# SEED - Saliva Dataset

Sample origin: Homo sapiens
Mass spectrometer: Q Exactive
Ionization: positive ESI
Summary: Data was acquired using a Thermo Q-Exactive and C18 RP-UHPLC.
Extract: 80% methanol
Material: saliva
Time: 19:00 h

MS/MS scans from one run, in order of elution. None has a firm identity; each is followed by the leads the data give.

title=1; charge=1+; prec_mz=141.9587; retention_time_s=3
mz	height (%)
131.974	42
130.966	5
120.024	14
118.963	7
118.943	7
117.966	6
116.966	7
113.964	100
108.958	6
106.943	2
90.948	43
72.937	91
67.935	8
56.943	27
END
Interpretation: Reads as inorganic or metal-containing ion. Estimated probability 0.80.

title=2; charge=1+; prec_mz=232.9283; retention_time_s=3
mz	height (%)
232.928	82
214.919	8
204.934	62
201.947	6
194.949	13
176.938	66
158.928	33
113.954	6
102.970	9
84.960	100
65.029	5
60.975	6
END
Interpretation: Reads as inorganic or metal-containing ion. Estimated probability 0.80.

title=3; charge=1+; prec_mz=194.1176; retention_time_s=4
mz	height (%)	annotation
194.118	100	C11H16NO2+ (precursor)
136.048	2
135.044	60	C8H7O2+ (C3H9N lost)
107.049	2
58.066	18	C3H8N+
END
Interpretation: [M]+ of C11H16NO2; best candidate, uncertain: (4-carboxyphenyl)methyl-trimethylazanium, C[N+](C)(C)Cc1ccc(C(=O)O)cc1. Estimated probability 0.58.
Chance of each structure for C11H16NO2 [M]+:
  (4-carboxyphenyl)methyl-trimethylazanium, C[N+](C)(C)Cc1ccc(C(=O)O)cc1 (58%)
  (3-carboxyphenyl)methyl-trimethylazanium, C[N+](C)(C)Cc1cccc(C(=O)O)c1 (6%)
  not listed (36%)

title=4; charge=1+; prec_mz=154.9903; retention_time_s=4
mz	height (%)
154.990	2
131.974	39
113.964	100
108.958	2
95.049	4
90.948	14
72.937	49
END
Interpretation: Reads as inorganic or metal-containing ion. Estimated probability 0.80.

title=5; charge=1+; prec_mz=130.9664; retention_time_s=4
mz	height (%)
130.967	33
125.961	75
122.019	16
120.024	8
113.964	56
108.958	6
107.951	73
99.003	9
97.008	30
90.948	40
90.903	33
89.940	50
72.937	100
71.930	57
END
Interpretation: Likely iron adduct ion: FeC2H5NO2+. Estimated probability 0.97.

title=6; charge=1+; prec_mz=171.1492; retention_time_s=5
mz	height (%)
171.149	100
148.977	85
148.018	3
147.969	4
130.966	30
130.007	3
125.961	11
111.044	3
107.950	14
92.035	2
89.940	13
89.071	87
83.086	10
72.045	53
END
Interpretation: [M+H]+ of C9H18N2O; best candidate, uncertain: 3-Cyclohexyl-1,1-dimethylurea, CN(C)C(=O)NC1CCCCC1.

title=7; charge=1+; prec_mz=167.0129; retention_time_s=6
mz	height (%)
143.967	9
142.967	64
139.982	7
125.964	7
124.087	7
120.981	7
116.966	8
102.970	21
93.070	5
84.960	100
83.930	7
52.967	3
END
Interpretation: Reads as inorganic or metal-containing ion. This scan alone may not settle the call. Estimated probability 0.78.

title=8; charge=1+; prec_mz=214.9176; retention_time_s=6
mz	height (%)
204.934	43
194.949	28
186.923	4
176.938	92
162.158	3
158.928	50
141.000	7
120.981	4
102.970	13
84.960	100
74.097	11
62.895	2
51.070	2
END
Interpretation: Reads as inorganic or metal-containing ion. Estimated probability 0.80.

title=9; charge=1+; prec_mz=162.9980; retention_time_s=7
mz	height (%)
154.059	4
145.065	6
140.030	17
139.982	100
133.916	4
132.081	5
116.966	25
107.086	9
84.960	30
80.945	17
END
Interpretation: Reads as inorganic or metal-containing ion. Estimated probability 0.80.

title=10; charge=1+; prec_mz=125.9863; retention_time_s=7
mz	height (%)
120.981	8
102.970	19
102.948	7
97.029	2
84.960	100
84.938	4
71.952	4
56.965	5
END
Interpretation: Likely calcium adduct ion: CaC3H4NO2+. Estimated probability 0.65.

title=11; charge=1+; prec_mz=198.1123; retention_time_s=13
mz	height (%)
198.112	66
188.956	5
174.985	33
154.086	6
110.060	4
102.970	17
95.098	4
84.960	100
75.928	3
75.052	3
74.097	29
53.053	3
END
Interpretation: Best ion formula, uncertain: C10H16NO3+. This scan alone may not settle the call. Some main peaks are unassigned, so the spectrum may be mixed.

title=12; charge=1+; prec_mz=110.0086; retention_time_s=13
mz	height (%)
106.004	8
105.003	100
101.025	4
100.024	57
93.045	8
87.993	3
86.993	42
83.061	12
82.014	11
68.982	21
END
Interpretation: Likely magnesium adduct ion: MgC3H4NO2+. Estimated probability 0.96.

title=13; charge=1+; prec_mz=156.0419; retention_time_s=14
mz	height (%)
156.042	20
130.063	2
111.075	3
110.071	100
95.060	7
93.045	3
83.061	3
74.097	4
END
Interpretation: Reads as inorganic or metal-containing ion. This scan alone may not settle the call. Estimated probability 0.77.

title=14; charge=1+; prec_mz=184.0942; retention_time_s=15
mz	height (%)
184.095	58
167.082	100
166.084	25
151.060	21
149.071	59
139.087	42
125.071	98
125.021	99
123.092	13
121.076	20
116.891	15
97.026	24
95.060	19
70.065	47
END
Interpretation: The ion is C7H15NNaO3+. This scan alone may not settle the call. Some main peaks are unassigned, so the spectrum may be mixed.

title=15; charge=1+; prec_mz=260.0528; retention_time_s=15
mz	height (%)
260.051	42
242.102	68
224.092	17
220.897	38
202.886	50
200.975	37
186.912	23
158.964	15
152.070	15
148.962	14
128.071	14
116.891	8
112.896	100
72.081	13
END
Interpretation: The ion is C6H15NO8P+. This scan alone may not settle the call. Some main peaks are unassigned, so the spectrum may be mixed.
